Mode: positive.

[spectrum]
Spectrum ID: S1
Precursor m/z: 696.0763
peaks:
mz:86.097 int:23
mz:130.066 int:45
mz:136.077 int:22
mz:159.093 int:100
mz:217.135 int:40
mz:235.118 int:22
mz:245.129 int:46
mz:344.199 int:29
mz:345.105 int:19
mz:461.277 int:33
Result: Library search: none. Formula: undetermined. By mass alone: 159.093 C10H11N2+, 136.077 C8H10NO+, 130.066 C9H8N+, 86.097 C5H12N+. Often a marker: 159.093 (tryptophan immonium), 136.077 (tyrosine immonium), 130.066 (indole methylene); isomers are possible. RT 4.2 min.

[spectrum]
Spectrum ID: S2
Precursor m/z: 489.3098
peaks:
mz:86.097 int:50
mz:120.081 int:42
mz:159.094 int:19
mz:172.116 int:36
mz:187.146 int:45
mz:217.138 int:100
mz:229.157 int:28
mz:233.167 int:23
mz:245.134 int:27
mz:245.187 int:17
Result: C26H41N4O5+; most likely C26H40N4O5 as [M+H]+. No structure assigned. RT 4.2 min.
Annotated peaks: 245.187 C12H25N2O3+; 245.134 C19H17+; 233.167 C14H21N2O+; 229.157 C11H21N2O3+; 187.146 C9H19N2O2+; 120.081 C8H10N+; 86.097 C5H12N+

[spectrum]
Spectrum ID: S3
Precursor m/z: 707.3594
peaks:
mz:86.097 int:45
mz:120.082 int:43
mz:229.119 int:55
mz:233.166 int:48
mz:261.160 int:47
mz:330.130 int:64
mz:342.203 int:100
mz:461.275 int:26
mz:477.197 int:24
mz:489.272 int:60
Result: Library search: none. Formula: undetermined. By mass alone: 120.082 C8H10N+, 86.097 C5H12N+. Often a marker: 120.082 (phenylalanine immonium), 86.097 (leucine or isoleucine immonium); isomers are possible. RT 4.2 min.

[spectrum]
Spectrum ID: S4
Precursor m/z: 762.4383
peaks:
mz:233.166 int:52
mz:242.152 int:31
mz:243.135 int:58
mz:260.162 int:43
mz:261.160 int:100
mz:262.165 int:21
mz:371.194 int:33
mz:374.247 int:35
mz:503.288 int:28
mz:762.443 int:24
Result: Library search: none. Formula: undetermined. RT 4.3 min.

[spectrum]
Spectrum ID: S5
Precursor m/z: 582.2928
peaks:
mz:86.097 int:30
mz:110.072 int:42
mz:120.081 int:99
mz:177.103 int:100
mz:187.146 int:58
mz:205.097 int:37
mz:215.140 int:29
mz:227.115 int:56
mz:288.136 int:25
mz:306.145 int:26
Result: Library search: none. Formula: undetermined. By mass alone: 120.081 C8H10N+, 110.072 C5H8N3+, 86.097 C5H12N+. Often a marker: 120.081 (phenylalanine immonium), 110.072 (histidine immonium), 86.097 (leucine or isoleucine immonium); isomers are possible. RT 4.3 min.

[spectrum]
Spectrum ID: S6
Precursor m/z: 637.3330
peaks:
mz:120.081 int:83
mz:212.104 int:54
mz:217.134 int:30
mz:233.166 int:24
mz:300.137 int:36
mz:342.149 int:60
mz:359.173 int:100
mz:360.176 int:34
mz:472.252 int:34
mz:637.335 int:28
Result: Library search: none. Formula: undetermined. By mass alone: 120.081 C8H10N+. Often a marker: 120.081 (phenylalanine immonium); isomers are possible. RT 4.4 min.

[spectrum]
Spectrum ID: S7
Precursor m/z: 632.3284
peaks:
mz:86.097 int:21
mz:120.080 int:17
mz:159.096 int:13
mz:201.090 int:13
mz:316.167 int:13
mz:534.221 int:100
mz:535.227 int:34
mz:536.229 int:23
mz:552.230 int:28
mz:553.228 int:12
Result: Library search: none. Formula: undetermined. By mass alone: 86.097 C5H12N+. Often a marker: 86.097 (leucine or isoleucine immonium); isomers are possible. RT 4.5 min.

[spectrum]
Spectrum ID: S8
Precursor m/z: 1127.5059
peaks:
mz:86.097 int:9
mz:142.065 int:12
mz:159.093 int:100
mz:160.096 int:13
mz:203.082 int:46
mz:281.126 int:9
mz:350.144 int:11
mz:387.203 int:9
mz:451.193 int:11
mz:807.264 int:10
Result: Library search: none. Formula: undetermined. By mass alone: 159.093 C10H11N2+, 142.065 C10H8N+, 86.097 C5H12N+. Often a marker: 159.093 (tryptophan immonium); isomers are possible. RT 4.5 min.

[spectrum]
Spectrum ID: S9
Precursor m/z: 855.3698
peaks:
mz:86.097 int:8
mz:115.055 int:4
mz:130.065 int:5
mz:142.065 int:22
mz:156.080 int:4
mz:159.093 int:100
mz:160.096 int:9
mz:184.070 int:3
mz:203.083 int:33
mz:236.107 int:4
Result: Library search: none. Formula: undetermined. By mass alone: 159.093 C10H11N2+, 142.065 C10H8N+, 86.097 C5H12N+. Often a marker: 159.093 (tryptophan immonium); isomers are possible. RT 4.5 min.

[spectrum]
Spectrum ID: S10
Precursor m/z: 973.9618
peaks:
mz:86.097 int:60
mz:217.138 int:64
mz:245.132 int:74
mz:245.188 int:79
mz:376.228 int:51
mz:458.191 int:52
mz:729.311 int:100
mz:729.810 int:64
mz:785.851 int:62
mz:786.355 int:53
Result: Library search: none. Formula: undetermined. By mass alone: 86.097 C5H12N+. Often a marker: 86.097 (leucine or isoleucine immonium); isomers are possible. RT 4.5 min.

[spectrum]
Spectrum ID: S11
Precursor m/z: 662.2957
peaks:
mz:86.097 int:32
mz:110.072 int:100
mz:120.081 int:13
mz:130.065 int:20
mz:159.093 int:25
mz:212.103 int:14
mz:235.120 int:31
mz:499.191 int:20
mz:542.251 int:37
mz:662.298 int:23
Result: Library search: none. Formula: undetermined. By mass alone: 159.093 C10H11N2+, 120.081 C8H10N+, 110.072 C5H8N3+, 86.097 C5H12N+. Often a marker: 159.093 (tryptophan immonium), 110.072 (histidine immonium), 86.097 (leucine or isoleucine immonium); isomers are possible. RT 4.5 min.

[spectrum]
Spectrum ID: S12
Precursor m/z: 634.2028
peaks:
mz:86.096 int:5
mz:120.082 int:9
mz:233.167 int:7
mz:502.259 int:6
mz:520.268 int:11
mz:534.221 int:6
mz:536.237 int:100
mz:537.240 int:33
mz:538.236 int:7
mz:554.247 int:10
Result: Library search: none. Formula: undetermined. Neutral losses: SO3 to 554.247. By mass alone: 120.082 C8H10N+. RT 4.6 min.

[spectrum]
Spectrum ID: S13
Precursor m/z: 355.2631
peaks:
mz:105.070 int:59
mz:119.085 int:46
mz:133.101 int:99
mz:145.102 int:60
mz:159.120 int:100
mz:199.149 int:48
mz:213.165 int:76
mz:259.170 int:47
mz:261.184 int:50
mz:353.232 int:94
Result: Tentative composition C22H36NaO2+. RT 4.9 min.

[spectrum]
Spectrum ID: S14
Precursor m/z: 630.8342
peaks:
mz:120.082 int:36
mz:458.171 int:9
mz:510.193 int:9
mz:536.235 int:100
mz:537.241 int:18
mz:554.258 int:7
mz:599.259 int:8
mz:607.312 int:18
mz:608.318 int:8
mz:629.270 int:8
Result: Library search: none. Formula: undetermined. By mass alone: 120.082 C8H10N+. Often a marker: 120.082 (phenylalanine immonium); isomers are possible. RT 5.0 min.

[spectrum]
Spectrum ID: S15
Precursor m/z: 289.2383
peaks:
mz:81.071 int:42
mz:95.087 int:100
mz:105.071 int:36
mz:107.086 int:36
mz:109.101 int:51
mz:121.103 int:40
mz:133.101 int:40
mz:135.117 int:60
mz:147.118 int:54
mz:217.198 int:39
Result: C16H33O4+; most likely C16H32O4 as [M+H]+. No structure assigned. RT 5.1 min.
Annotated peaks: 147.118 C11H15+; 135.117 C10H15+; 133.101 C10H13+; 109.101 C8H13+; 107.086 C8H11+; 105.071 C8H9+; 95.087 C7H11+; 81.071 C6H9+
Possible structures for C16H32O4 [M+H]+ (probability): 6% 9,16-dihydroxy-palmitic acid, O=C(O)CCCCCCCC(O)CCCCCCCO; 5% 10,16-dihydroxyhexadecanoic acid, O=C(O)CCCCCCCCC(O)CCCCCCO; 4% 8,16-dihydroxyhexadecanoic acid, O=C(O)CCCCCCC(O)CCCCCCCCO; 85% something else

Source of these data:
Sample origin: Mus musculus
Mass spectrometer: maXis
Study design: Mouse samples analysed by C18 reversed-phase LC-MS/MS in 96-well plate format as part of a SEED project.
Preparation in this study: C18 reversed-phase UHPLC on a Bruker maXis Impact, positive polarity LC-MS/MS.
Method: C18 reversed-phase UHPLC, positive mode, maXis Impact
Project: SEED - select analysis files
